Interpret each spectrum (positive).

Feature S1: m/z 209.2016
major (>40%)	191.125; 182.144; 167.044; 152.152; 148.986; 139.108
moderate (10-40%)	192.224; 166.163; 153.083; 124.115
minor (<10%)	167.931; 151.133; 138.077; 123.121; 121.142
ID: Composition C13H25N2+; not identified further. This scan alone may not settle the call. Retention 29.7 min.

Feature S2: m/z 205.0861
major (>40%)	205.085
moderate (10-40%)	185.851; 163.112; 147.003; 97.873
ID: Tentative composition C12H13O3+. Retention 30.2 min.

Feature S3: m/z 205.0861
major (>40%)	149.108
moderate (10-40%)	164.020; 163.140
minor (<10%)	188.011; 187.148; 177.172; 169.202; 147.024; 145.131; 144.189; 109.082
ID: Tentative composition C12H13O3+. This scan alone may not settle the call. Much of the strong signal is not assigned to this ion. Retention 30.2 min.

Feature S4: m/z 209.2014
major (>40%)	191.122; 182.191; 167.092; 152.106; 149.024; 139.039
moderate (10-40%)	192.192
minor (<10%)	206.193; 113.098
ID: Tentative composition C13H25N2+. Retention 29.5 min.

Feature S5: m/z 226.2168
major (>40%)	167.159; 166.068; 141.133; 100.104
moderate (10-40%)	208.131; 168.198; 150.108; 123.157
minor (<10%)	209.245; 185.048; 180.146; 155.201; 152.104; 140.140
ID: Tentative composition C14H28NO+. This scan alone may not settle the call. Much of the strong signal is not assigned to this ion. Retention 29.4 min.

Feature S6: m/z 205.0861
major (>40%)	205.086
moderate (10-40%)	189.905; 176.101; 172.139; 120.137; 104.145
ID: Tentative composition C12H13O3+. Retention 29.6 min.

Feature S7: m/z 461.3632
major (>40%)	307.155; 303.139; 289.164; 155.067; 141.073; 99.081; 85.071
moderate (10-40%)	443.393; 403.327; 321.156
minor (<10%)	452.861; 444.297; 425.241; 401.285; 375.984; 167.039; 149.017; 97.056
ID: Tentative composition C29H49O4+. This scan alone may not settle the call. Much of the strong signal is not assigned to this ion. Retention 29.3 min.

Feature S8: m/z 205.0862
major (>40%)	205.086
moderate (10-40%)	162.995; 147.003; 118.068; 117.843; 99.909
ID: Tentative composition C12H13O3+. Retention 29.4 min.

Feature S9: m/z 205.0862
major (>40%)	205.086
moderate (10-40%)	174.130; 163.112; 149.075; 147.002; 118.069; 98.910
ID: Composition C12H13O3+; not identified further. This scan alone may not settle the call. Retention 30.4 min.

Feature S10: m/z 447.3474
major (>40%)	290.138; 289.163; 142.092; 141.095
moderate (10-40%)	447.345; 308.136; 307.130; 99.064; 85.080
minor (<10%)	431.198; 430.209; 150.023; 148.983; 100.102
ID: Tentative composition C28H47O4+. This scan alone may not settle the call. Much of the strong signal is not assigned to this ion. Retention 30.3 min.

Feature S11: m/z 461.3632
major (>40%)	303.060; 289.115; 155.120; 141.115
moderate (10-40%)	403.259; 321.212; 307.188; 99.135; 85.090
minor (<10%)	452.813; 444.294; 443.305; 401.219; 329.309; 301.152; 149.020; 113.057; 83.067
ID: Tentative composition C29H49O4+. This scan alone may not settle the call. Much of the strong signal is not assigned to this ion. Retention 29.7 min.

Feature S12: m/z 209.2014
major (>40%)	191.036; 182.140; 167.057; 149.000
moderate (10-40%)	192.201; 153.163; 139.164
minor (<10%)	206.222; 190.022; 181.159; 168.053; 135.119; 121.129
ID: Composition C13H25N2+; not identified further. This scan alone may not settle the call. Retention 30.5 min.

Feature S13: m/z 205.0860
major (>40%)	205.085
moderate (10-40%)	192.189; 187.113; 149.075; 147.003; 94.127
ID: Tentative composition C12H13O3+. This scan alone may not settle the call. Retention 30.0 min.

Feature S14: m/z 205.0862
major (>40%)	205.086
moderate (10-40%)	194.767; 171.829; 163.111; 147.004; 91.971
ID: Tentative composition C12H13O3+. This scan alone may not settle the call. Retention 29.8 min.

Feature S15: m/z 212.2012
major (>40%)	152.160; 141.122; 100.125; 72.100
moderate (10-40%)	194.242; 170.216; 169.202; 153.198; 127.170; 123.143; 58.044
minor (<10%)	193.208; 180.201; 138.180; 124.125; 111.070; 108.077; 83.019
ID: Tentative composition C13H26NO+. Retention 30.3 min.

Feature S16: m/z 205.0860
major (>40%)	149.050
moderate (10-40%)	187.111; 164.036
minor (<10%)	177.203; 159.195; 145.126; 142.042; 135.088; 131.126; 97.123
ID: Reads as siloxane background ion. This scan alone may not settle the call. (p = 0.93). Retention 30.0 min.

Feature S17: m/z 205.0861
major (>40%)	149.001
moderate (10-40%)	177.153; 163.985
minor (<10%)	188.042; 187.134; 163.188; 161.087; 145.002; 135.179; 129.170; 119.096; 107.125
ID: Tentative composition C12H13O3+. This scan alone may not settle the call. Much of the strong signal is not assigned to this ion. Retention 29.6 min.

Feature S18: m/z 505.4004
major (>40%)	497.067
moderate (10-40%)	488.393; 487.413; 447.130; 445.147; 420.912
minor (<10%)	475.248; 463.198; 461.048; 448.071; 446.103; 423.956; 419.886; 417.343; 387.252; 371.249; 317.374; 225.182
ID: Tentative composition C30H53N2O4+. This scan alone may not settle the call. Retention 29.8 min.

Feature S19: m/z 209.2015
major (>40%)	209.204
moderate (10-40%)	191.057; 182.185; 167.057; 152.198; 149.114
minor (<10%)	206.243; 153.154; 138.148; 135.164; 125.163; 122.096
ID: Composition C13H25N2+; not identified further. This scan alone may not settle the call. Retention 29.3 min.

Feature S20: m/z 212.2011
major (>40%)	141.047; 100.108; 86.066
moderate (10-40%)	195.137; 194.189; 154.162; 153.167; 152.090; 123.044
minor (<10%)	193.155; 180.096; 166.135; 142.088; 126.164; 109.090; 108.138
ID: Tentative composition C13H26NO+. Much of the strong signal is not assigned to this ion. Retention 29.7 min.

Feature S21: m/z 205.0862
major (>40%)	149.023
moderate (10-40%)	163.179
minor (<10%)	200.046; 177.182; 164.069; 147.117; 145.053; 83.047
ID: Composition C12H13O3+; not identified further. This scan alone may not settle the call. Retention 30.4 min.

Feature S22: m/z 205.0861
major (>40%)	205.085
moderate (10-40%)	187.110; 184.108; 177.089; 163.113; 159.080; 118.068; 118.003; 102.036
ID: Tentative composition C12H13O3+. Retention 30.6 min.

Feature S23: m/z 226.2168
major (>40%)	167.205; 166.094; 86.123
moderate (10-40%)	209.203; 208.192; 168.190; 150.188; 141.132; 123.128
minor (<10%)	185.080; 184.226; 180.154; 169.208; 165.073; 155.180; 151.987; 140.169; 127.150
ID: Tentative composition C14H28NO+. This scan alone may not settle the call. Retention 30.4 min.

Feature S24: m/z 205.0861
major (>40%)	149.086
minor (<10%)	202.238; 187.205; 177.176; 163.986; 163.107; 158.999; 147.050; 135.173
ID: Tentative composition C12H13O3+. This scan alone may not settle the call. Much of the strong signal is not assigned to this ion. Retention 30.6 min.

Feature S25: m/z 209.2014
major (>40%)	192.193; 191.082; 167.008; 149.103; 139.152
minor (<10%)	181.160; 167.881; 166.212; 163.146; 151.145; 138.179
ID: Reads as siloxane background ion. This scan alone may not settle the call. (p = 0.93). Retention 30.1 min.

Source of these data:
Source: Homo sapiens
MS platform: LTQ Velos ETD
Preparation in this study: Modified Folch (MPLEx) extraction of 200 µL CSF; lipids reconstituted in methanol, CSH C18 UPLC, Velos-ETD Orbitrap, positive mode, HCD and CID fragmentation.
Sample metadata: method: lipidomics LC-MS/MS positive mode; material: cerebrospinal fluid; clinical group: reference population (no known metabolic disease)
Data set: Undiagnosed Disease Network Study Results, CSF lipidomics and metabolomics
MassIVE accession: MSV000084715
